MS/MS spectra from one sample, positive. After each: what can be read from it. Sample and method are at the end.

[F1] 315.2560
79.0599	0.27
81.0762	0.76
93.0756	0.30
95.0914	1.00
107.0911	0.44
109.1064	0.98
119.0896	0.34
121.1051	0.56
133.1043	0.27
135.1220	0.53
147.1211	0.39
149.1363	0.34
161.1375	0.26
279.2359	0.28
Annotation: Ion C18H35O4+, likely [M+H]+ of C18H34O4; structure open. Some main peaks are unassigned, so the spectrum may be mixed. Elutes at 348 s.

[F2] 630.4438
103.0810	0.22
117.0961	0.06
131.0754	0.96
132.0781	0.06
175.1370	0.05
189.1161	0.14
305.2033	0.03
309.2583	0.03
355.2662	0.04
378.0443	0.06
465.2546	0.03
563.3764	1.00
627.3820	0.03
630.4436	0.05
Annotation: Ion formula C30H64NO12+; adduct and structure open. This scan alone may not settle the call. Some main peaks are unassigned, so the spectrum may be mixed. Elutes at 350 s.

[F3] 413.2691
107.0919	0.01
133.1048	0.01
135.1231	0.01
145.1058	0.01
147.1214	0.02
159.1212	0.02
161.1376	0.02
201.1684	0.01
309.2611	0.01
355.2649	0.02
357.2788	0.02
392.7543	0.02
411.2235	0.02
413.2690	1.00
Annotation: Ion formula C24H38NaO4+; adduct and structure open. This scan alone may not settle the call. Elutes at 351 s.

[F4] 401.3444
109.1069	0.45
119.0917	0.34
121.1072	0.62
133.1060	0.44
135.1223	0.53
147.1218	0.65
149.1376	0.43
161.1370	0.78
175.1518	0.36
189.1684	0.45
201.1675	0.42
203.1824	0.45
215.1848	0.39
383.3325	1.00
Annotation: Ion formula C27H45O2+; adduct and structure open. Some main peaks are unassigned, so the spectrum may be mixed. Elutes at 354 s.

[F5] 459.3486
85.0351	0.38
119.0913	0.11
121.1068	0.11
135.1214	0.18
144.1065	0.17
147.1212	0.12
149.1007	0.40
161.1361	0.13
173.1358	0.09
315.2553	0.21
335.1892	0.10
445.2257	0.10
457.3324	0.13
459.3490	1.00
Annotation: Best ion formula, uncertain: C29H47O4+. This scan alone may not settle the call. Elutes at 355 s.

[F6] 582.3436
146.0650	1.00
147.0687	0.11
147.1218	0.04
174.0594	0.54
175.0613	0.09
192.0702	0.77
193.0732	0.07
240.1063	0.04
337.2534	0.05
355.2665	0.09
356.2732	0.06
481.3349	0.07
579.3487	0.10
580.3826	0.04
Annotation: Ion formula C34H48NO7+; adduct and structure open. This scan alone may not settle the call. Elutes at 355 s.

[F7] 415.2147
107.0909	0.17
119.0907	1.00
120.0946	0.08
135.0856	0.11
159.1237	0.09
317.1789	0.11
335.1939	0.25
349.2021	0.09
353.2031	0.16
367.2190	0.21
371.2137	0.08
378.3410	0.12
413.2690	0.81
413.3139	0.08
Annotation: Best ion formula, uncertain: C24H31O6+. Some main peaks are unassigned, so the spectrum may be mixed. Elutes at 358 s.

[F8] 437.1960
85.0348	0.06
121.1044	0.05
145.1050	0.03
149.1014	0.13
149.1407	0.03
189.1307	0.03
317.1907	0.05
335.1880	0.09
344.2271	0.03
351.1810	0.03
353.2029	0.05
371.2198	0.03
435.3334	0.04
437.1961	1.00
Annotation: Ion formula C24H30NaO6+; adduct and structure open. This ion alone may not settle the call. Elutes at 359 s.

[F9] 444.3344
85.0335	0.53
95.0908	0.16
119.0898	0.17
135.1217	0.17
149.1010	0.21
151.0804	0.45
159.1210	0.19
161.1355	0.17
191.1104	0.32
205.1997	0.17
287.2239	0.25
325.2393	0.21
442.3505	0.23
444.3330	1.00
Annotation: Best ion formula, uncertain: C24H46NO6+. Some main peaks are unassigned, so the spectrum may be mixed. Elutes at 361 s.

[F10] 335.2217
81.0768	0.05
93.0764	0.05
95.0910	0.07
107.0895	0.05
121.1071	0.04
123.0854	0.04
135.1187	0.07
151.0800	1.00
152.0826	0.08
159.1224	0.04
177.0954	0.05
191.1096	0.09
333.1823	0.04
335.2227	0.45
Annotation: Best ion formula, uncertain: C18H32NaO4+. This spectrum alone may not be enough to confirm it. Some main peaks are unassigned, so the spectrum may be mixed. Elutes at 362 s.

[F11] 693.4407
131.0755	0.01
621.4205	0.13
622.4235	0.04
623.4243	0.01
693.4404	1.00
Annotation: Ion C33H66NaO13+, likely [M+Na]+ of C33H66O13; structure open. This ion alone may not settle the call. Confidence 0.86. Elutes at 364 s.

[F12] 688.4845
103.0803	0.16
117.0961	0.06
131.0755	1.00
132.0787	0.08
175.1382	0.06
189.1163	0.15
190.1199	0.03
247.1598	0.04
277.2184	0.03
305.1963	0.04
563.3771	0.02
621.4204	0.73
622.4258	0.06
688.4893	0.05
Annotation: Best ion formula, uncertain: C33H70NO13+. This scan alone may not settle the call. Some main peaks are unassigned, so the spectrum may be mixed. Elutes at 366 s.

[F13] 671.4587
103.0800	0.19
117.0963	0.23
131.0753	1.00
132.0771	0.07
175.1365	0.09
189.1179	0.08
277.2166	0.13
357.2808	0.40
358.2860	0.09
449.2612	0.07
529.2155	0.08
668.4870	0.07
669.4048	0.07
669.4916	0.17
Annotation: Best ion formula, uncertain: C33H67O13+. This ion alone may not settle the call. Some main peaks are unassigned, so the spectrum may be mixed. Elutes at 368 s.

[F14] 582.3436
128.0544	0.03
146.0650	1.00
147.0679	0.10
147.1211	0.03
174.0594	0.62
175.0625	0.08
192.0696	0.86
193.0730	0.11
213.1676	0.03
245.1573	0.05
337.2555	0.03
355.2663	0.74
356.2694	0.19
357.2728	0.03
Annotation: Ion formula C34H48NO7+; adduct and structure open. This scan alone may not settle the call. Elutes at 377 s.

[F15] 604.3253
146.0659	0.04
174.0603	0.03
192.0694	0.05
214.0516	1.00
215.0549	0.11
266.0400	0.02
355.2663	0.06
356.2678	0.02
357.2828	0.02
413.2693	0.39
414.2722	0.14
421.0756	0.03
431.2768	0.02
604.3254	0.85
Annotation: Best ion formula, uncertain: C34H47NNaO7+. Confidence 0.64. Elutes at 377 s.
Fragment ions: 214.0516 C12H8NO3+ | 604.3254 C34H47NNaO7+ (precursor)
Chance of each structure for C34H47NO7 [M+Na]+: CC(CCC(=O)O)C1CCC2C3C(O)CC4CC(OC(=O)CC5C(=O)Nc6ccccc65)CCC4(C)C3CC(O)C12C (in silico) (0.23) | other (0.77)

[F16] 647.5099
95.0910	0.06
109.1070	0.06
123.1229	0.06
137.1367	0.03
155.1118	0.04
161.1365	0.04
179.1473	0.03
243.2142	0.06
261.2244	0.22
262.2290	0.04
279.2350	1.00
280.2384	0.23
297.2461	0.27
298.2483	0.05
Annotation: Best ion formula, uncertain: C36H71O9+. Confidence 0.57. Elutes at 378 s.
Fragment ions: 243.2142 C18H27+ | 261.2244 C18H29O+ | 279.2350 C18H31O2+ | 297.2461 C18H33O3+

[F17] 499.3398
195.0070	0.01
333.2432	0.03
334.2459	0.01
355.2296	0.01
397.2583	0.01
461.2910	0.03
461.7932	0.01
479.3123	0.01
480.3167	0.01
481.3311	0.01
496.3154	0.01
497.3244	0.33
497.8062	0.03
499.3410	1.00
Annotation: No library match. Candidate ion formulas, none certain: C26H47N2O7+ (score 0.56, explains 61%). The first would be C26H46N2O7 as [M+H]+. Elutes at 378 s.

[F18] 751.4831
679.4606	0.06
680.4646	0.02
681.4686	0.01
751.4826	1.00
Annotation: Best ion formula, uncertain: C36H72NaO14+. This ion alone may not settle the call. Confidence 0.81. Elutes at 382 s.

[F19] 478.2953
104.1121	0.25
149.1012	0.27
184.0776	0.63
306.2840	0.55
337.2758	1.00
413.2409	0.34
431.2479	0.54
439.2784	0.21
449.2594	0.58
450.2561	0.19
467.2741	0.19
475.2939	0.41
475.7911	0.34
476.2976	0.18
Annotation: Ion formula C23H45NO7P+; adduct and structure open. Elutes at 384 s.

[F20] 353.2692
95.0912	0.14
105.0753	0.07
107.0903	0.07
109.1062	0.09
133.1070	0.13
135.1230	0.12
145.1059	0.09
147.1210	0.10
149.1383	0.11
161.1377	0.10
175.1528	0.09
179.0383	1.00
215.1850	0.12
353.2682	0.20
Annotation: Best ion formula, uncertain: C21H37O4+. This scan alone may not settle the call. Some main peaks are unassigned, so the spectrum may be mixed. Elutes at 385 s.

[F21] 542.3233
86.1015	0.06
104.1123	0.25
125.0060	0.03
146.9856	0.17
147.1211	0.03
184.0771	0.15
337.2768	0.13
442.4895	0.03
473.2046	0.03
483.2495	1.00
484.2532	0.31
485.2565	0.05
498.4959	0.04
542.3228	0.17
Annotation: Ion C26H50NNaO7P+, likely [M+Na]+ of C26H50NO7P; structure open. Class: Glycerophospholipids. Confidence 0.97. Elutes at 389 s.
Fragment ions: 146.9856 C4H4O4P+ | 184.0771 C12H10NO+ | 337.2768 C21H37O3+ | 483.2495 C23H41NaO7P+ (loss of C3H9N) | 542.3228 C26H50NNaO7P+ (precursor)

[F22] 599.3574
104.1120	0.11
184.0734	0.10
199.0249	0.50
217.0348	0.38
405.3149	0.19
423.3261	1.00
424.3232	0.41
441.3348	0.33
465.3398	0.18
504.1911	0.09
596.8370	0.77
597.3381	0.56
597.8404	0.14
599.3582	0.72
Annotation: Ion C33H52NaO8+, likely [M+Na]+ of C33H52O8; structure open. Class: Steroids and steroid derivatives. This ion alone may not settle the call. Confidence 0.81. Elutes at 394 s.
Fragment ions: 199.0249 C8H7O6+ | 423.3261 C27H44NaO2+ | 599.3582 C33H52NaO8+ (precursor)

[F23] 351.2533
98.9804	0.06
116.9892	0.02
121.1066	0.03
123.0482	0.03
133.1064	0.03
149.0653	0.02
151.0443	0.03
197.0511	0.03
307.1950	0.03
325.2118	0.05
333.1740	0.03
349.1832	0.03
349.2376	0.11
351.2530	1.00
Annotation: Best ion formula, uncertain: C19H36NaO4+. This ion alone may not settle the call. Elutes at 395 s.

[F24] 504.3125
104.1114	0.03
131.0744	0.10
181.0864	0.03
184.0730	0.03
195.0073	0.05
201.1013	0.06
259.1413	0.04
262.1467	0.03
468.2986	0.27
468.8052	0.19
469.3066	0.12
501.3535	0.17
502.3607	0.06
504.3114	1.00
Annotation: Best ion formula, uncertain: C25H47NO7P+. May be an in-source fragment. Elutes at 395 s.

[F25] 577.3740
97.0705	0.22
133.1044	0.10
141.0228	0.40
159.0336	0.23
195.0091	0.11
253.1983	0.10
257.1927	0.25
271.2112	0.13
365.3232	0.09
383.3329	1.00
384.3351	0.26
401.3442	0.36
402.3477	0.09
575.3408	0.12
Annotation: Ion C33H53O8+, likely [M+H]+ of C33H52O8; structure open. Class: Steroids and steroid derivatives. Confidence 0.84. Elutes at 396 s.
Fragment ions: 253.1983 C19H25+ | 257.1927 C18H25O+ | 365.3232 C27H41+ | 383.3329 C27H43O+ | 401.3442 C27H45O2+

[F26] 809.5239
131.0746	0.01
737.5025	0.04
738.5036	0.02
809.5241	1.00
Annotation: Ion C39H78NaO15+, likely [M+Na]+ of C39H78O15; structure open. This ion alone may not settle the call. Confidence 0.71. Elutes at 397 s.

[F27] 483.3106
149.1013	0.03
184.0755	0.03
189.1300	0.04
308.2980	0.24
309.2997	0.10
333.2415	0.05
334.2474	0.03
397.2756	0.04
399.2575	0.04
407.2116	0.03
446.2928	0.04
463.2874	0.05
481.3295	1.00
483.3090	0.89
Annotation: Ion formula C28H44NaO5+; adduct and structure open. This ion alone may not settle the call. Elutes at 399 s.

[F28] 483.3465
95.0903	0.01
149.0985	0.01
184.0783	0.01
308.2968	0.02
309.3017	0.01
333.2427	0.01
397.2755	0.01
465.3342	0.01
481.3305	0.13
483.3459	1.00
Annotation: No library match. Candidate ion formulas, none certain: C26H47N2O6+ (score 0.50, explains 93%). Elutes at 402 s.

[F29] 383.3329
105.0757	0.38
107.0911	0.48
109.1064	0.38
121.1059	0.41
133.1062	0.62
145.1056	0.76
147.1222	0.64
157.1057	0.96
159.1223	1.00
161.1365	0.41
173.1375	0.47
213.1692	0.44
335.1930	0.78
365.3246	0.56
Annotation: Ion formula C27H43O+; adduct and structure open. Some main peaks are unassigned, so the spectrum may be mixed. Elutes at 403 s.

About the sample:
Species: Mus musculus
Mass spectrometer: impact
This injection: latitude and longitude as deposited: 32.84 N, 117.26 W; infection phase: post; material: feces; time: day 17 post-infection; method: LC-MS C18 positive ESI, maXis Impact; health: healthy; treatment: uninfected control; extract: 50% methanol
